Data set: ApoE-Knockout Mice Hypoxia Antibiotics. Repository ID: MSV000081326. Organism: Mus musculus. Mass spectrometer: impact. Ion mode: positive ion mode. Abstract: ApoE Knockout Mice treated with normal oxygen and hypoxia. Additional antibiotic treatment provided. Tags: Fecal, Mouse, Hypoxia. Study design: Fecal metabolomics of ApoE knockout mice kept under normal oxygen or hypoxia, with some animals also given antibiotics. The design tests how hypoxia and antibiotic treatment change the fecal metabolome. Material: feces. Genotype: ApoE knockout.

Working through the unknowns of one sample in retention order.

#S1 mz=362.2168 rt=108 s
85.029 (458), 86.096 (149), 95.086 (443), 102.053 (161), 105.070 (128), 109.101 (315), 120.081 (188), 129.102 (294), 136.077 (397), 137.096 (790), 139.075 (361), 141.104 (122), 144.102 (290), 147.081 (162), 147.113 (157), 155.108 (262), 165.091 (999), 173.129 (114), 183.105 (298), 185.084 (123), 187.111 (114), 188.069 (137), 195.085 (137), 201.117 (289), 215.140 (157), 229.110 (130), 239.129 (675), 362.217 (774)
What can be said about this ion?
Likely the lipid CAR 10:1;O3 (C17H31NO7, [M+H]+).
Peaks: 85.029 C4H5O2+; 86.096 C5H12N+; 95.086 C7H11+; 105.070 C8H9+; 109.101 C8H13+; 120.081 C8H10N+; 137.096 C9H13O+; 139.075 C8H11O2+; 144.102 C7H14NO2+; 147.081 C10H11O+; 155.108 C9H15O2+; 165.091 C10H13O2+ loss of C7H19NO5; 187.111 C13H15O+ loss of C4H17NO6; 362.217 precursor

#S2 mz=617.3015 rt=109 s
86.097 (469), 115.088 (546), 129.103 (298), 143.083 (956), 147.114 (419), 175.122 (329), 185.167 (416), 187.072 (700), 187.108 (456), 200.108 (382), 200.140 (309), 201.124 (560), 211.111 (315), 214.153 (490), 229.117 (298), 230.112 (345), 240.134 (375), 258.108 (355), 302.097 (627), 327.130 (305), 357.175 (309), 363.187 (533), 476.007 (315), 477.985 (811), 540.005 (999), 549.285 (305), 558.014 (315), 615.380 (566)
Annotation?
Low-mass fragments fit 86.097 C5H12N+. Possible markers: 86.097 (leucine or isoleucine immonium). No formula scored well. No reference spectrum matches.

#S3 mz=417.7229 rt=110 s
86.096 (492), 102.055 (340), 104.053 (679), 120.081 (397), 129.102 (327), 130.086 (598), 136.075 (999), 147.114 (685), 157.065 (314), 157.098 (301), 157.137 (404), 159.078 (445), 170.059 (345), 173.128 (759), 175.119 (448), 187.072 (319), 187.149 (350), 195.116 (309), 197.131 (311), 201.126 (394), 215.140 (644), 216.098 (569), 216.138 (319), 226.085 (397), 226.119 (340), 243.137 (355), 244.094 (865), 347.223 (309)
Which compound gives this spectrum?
Low-mass fragments fit 120.081 C8H10N+, 102.055 C4H8NO2+, 86.096 C5H12N+. Possible markers: 120.081 (phenylalanine immonium), 86.096 (leucine or isoleucine immonium). No formula scored well. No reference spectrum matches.
